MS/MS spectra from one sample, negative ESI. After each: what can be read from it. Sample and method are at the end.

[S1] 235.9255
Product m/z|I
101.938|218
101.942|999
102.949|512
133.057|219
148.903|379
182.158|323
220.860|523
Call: Reads as inorganic or metal-containing ion. A better scan would help confirm this. Retention time: 14.3 min. Collision energy 15.

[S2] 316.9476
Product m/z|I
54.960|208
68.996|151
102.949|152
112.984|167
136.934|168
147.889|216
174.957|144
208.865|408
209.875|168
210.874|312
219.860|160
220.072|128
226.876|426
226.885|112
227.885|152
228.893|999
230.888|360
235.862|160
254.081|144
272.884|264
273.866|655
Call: Reads as inorganic or metal-containing ion. A better scan would help confirm this. Retention time: 14.3 min. Collision energy 15.

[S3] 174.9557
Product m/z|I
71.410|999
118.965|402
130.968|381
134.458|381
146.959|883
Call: Reads as inorganic or metal-containing ion. A better scan would help confirm this. Retention time: 14.4 min. Collision energy 15.

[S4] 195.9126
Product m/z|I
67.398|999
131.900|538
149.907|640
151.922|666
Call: Reads as inorganic or metal-containing ion. Retention time: 14.4 min. Collision energy 15.

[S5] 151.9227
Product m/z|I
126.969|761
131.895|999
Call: Reads as inorganic or metal-containing ion. A better scan would help confirm this. Retention time: 14.4 min. Collision energy 15.

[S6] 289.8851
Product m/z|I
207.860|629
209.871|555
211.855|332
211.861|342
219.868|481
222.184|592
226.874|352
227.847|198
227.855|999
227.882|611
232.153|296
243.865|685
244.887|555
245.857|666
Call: Reads as inorganic or metal-containing ion. A better scan would help confirm this. Retention time: 14.5 min. Collision energy 15.

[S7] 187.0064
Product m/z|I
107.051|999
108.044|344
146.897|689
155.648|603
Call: Ion C7H7O4S-, likely [M-H]- of C7H8O4S; structure open. Some main peaks are unassigned, so the spectrum may be mixed. Retention time: 14.5 min. Collision energy 15.

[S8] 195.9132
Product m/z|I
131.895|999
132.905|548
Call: Best ion formula, uncertain: C5HCl3NO-. A better scan would help confirm this. Some main peaks are unassigned, so the spectrum may be mixed. Retention time: 14.5 min. Collision energy 15.

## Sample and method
Acquired on: Waters SYNAPT G2-S
